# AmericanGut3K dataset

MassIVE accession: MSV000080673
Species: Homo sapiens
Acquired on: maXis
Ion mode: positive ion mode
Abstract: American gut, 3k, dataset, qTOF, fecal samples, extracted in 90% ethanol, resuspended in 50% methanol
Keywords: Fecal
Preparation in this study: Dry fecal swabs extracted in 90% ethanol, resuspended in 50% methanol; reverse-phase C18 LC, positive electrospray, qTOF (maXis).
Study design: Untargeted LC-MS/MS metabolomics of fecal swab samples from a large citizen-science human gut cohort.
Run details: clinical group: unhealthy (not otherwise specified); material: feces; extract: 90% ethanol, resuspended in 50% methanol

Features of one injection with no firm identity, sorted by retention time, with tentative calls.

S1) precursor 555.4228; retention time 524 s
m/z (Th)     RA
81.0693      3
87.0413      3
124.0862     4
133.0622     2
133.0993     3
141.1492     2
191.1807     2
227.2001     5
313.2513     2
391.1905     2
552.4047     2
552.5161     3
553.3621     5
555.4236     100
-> Composition C30H60NaO7+; not identified further. A better scan would help confirm this.

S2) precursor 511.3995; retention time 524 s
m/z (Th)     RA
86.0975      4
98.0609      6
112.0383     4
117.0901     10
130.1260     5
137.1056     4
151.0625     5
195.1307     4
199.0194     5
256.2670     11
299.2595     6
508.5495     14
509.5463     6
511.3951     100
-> Small ions: 112.0383 C5H6NO2+.

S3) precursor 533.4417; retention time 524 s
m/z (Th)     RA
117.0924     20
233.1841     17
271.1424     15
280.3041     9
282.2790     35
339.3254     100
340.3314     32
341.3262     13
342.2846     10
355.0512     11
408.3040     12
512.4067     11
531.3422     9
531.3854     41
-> Composition C30H61O7+; not identified further. A better scan would help confirm this.

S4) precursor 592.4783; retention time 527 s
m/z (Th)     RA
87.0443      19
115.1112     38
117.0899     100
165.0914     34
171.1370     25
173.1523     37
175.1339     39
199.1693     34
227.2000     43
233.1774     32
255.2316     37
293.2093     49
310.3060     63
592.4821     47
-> Best ion formula, uncertain: C32H66NO8+. A better scan would help confirm this. Confidence 0.78.
Fragment ions: 592.4821 C32H66NO8+ precursor | 293.2093 C18H29O3+ | 255.2316 C16H31O2+ | 233.1774 C15H23NO+• | 227.2000 C14H27O2+ | 199.1693 C12H23O2+ | 173.1523 C10H21O2+ | 171.1370 C10H19O2+ | 165.0914 C10H13O2+ | 117.0899 C6H13O2+ | 115.1112 C7H15O+ | 87.0443 C4H7O2+

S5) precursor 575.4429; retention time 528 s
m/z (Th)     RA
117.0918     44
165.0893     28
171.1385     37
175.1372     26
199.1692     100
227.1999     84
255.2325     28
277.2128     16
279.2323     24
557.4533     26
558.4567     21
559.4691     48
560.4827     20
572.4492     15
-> Unknown.

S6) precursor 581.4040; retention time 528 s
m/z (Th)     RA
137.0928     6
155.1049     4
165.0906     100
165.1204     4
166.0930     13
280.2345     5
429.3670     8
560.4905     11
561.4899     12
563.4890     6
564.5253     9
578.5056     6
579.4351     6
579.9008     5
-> Best ion formula, uncertain: C33H57O8+. Confidence 0.68.
Fragment ions: 165.0906 C10H13O2+

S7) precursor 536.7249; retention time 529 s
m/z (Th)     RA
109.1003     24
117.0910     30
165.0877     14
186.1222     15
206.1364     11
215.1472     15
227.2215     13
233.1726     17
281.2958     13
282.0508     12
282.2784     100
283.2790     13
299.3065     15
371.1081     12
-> Small ions: 117.0910 C6H13O2+, 109.1003 C8H13+.

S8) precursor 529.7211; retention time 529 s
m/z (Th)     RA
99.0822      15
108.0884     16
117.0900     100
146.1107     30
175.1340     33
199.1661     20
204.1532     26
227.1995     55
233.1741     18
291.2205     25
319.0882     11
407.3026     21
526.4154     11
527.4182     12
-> Not annotated.

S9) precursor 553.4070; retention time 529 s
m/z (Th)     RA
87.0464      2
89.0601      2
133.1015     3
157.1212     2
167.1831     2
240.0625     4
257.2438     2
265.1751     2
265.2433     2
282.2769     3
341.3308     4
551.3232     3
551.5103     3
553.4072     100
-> Composition C30H58NaO7+; not identified further. Another ion of the same compound would help confirm this.

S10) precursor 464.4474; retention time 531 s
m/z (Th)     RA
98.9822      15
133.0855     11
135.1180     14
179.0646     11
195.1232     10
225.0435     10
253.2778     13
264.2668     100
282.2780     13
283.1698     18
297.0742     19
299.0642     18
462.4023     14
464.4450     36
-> Best ion formula, uncertain: C30H58NO2+.

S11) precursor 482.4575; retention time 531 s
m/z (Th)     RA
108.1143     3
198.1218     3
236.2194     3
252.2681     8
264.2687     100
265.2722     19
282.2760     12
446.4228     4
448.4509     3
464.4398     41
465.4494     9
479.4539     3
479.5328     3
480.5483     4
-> Best ion formula, uncertain: C30H60NO3+. Another ion of the same compound would help confirm this. Confidence 0.58.
Fragment ions: 264.2687 C18H34N+ | 252.2681 C17H34N+

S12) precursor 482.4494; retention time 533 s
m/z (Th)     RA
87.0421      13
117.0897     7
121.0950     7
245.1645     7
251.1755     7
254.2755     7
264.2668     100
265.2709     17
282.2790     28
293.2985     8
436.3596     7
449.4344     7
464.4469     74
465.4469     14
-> No confident match or formula.

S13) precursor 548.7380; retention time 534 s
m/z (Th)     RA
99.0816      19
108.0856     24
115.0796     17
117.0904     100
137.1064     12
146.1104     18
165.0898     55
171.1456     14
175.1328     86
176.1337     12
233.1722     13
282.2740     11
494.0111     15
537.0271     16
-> Small ions: 137.1064 C8H13N2+.

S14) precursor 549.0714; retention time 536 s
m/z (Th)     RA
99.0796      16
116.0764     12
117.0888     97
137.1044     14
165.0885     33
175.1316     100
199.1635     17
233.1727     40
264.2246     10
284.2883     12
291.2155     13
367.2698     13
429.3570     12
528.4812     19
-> No confident match or formula.

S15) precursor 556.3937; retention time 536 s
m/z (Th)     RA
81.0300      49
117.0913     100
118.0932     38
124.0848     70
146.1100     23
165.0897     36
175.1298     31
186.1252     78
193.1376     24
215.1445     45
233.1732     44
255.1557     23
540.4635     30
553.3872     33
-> Small ions: 117.0913 C6H13O2+.

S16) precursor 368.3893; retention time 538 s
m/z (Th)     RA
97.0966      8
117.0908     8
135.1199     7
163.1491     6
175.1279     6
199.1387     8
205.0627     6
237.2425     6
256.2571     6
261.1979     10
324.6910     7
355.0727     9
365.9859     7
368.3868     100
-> Best ion formula, uncertain: C24H50NO+. A better scan would help confirm this.

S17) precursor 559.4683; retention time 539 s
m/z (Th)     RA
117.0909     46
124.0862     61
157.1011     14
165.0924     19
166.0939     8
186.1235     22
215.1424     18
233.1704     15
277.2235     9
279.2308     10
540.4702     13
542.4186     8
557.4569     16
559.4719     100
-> Small ions: 157.1011 C12H13+, 124.0862 C6H10N3+, 117.0909 C6H13O2+.

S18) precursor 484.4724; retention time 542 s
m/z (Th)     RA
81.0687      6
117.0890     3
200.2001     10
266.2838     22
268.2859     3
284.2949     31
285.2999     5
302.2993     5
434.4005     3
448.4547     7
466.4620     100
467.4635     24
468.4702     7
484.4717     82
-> Likely formula C30H61NO3 ([M+H]+, ion C30H62NO3+). A better scan would help confirm this. Confidence 0.87.
Fragment ions: 484.4717 C30H62NO3+ precursor | 466.4620 C30H60NO2+ loss of H2O | 284.2949 C18H38NO+ | 266.2838 C18H36N+ | 200.2001 C12H26NO+ | 81.0687 C6H9+

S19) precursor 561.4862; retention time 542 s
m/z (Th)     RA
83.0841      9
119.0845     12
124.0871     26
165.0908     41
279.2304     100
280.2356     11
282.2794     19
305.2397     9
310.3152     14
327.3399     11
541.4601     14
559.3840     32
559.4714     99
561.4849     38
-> Best ion formula, uncertain: C36H65O4+.

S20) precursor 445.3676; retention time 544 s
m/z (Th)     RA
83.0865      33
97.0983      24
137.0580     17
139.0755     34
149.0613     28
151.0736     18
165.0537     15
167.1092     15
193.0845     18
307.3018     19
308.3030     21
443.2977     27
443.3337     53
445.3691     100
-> Small ions: 139.0755 C8H11O2+.

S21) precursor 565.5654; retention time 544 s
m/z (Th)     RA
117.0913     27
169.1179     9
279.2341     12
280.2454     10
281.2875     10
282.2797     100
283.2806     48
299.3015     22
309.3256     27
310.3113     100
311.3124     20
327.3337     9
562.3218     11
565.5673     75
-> Best ion formula, uncertain: C36H73N2O2+.

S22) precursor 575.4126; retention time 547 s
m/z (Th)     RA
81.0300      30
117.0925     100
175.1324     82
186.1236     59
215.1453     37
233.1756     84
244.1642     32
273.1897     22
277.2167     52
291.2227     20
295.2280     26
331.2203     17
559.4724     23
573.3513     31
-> Unassigned.

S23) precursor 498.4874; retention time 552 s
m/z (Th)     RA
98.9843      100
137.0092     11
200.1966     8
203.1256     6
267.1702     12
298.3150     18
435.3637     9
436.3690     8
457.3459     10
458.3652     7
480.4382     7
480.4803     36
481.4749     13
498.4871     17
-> Best ion formula, uncertain: C31H64NO3+. Much of the strong signal is not assigned to this ion.

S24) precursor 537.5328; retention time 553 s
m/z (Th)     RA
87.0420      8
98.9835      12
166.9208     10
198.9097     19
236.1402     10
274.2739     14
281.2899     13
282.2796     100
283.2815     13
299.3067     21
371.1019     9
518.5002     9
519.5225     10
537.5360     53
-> [M+H]+ of C34H68N2O2; a weak lead is N-[2-(hexadecanoylamino)ethyl]hexadecanamide, CCCCCCCCCCCCCCCC(=O)NCCNC(=O)CCCCCCCCCCCCCCC or something close to it. A better scan would help confirm this. Confidence 0.67.
Candidates for C34H68N2O2 [M+H]+, with the chance of each: N-[2-(hexadecanoylamino)ethyl]hexadecanamide, CCCCCCCCCCCCCCCC(=O)NCCNC(=O)CCCCCCCCCCCCCCC (0.67) | other (0.33)
Fragment ions: 537.5360 C34H69N2O2+ precursor | 519.5225 C34H67N2O+ loss of H2O | 282.2796 C18H36NO+ | 274.2739 C16H36NO2+

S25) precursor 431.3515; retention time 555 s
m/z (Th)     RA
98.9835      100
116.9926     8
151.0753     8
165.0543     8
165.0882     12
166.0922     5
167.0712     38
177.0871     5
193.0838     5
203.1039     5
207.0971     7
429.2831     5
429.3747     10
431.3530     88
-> Composition C28H47O3+; not identified further. A better scan would help confirm this.

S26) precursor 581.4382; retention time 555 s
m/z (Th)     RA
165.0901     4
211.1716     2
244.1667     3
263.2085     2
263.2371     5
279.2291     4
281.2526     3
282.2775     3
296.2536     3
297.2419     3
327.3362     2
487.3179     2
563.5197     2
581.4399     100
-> Best ion formula, uncertain: C32H62NaO7+. A better scan would help confirm this.

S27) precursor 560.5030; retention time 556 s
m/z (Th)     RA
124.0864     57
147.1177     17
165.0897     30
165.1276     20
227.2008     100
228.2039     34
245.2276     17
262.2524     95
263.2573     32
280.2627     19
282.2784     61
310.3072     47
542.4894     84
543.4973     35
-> Likely formula C36H65NO3 ([M+H]+, ion C36H66NO3+). Confidence 0.83.
Fragment ions: 543.4973 C36H65NO2+• | 542.4894 C36H64NO2+ loss of H2O | 282.2784 C18H36NO+ | 280.2627 C18H34NO+ | 262.2524 C18H32N+ | 227.2008 C14H27O2+ | 165.1276 C11H17O+ | 165.0897 C10H13O2+

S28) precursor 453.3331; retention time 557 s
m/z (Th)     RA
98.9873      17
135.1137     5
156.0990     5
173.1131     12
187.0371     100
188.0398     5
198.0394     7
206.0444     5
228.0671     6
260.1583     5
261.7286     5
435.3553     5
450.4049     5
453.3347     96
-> Best ion formula, uncertain: C23H50O6P+. A better scan would help confirm this.

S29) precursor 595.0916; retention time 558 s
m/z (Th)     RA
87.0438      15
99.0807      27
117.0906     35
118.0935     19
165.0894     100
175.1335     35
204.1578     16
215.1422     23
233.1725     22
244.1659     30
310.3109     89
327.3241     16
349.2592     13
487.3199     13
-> Small ions: 117.0906 C6H13O2+, 99.0807 C6H11O+, 87.0438 C4H7O2+.
